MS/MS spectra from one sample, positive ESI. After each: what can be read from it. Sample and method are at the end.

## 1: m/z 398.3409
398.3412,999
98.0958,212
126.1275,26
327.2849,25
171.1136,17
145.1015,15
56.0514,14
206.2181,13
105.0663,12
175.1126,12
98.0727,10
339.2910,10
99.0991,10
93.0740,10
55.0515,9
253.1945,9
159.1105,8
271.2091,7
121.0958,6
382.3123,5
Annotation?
Tentatively Solanidine, CC1CCC2C(C)C3C(CC4C5CC=C6CC(O)CCC6(C)C5CCC43C)N2C1 or a related isomer (C27H43NO, [M+H]+). Likely class: Steroids and steroid derivatives. Confidence 0.60. Elutes at 114 s.
Structure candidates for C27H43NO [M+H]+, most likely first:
- Solanidine, CC1CCC2C(C)C3C(CC4C5CC=C6CC(O)CCC6(C)C5CCC43C)N2C1, p=0.39
- CC1CCC2C(C)C3C(CC4C5CCC6=CC(O)CCC6(C)C5CCC43C)N2C1, p=0.15
- Veralinine, CC1CCC(C(C)C2(C)CCC3C2=CCC2C3CC=C3CC(O)CCC32C)NC1, p=0.04
- none of these, p=0.42
Peak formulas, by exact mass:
- 98.0958 C6H12N+
- 126.1275 C8H16N+
- 145.1015 C11H13+
- 175.1126 C12H15O+
- 253.1945 C19H25+
- 398.3412 C27H44NO+ precursor

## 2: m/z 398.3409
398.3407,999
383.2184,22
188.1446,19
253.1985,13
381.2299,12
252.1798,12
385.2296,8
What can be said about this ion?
The ion is C27H44NO+. A better scan would help confirm this. Elutes at 116 s.

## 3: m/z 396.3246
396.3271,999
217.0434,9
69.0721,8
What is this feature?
The ion is C27H42NO+. A better scan would help confirm this. Elutes at 117 s.

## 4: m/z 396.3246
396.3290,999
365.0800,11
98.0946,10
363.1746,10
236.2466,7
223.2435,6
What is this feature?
The ion is C27H42NO+. A better scan would help confirm this. Elutes at 117 s.

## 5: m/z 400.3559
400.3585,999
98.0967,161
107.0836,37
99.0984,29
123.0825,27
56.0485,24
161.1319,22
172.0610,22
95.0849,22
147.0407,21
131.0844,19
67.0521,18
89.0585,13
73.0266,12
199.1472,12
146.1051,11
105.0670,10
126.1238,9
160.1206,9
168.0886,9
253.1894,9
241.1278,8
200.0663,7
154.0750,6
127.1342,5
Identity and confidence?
Tentative composition C27H46NO+. Likely class: Steroids and steroid derivatives. Confidence 0.80. Elutes at 117 s.
Structure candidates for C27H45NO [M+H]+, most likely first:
- CC1=CCC2C(CCC3(C)C2CC2C3C(C)C3CCC(C)CN32)C1(C)CCCO, p=0.07
- CC(CN1CCCCC1)C1CCC2C3CC=C4CC(O)CCC4(C)C3CCC12C, p=0.06
- none of these, p=0.87
Peak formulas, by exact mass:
- 56.0485 C3H6N+
- 95.0849 C7H11+
- 98.0967 C6H12N+
- 107.0836 C8H11+
- 131.0844 C10H11+
- 161.1319 C12H17+
- 199.1472 C15H19+
- 400.3585 C27H46NO+ precursor

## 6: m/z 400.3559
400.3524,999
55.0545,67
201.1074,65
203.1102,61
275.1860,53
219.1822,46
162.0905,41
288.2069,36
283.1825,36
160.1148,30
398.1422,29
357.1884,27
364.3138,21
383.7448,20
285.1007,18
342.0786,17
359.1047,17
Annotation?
Tentative composition C27H46NO+. A better scan would help confirm this. Elutes at 120 s.

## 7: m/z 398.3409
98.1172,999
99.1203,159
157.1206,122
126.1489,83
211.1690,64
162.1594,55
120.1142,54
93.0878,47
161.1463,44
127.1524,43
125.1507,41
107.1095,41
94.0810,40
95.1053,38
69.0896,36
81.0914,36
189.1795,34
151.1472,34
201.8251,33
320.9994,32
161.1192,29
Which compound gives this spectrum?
The ion is C27H44NO+. A better scan would help confirm this. Elutes at 122 s.

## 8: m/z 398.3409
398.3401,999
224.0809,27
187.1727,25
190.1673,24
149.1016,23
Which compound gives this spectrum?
The ion is C27H44NO+. A better scan would help confirm this. Elutes at 123 s.

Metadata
Organism or sample type: Antarctic bacteria
MS platform: Agilent QTOF
Study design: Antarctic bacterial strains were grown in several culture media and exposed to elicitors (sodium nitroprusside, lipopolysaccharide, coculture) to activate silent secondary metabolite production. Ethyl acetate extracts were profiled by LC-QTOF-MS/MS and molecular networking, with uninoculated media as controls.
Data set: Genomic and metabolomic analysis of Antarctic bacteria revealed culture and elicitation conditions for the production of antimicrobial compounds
Keywords: Metabolome, Antarctic, Bacteria
Accession: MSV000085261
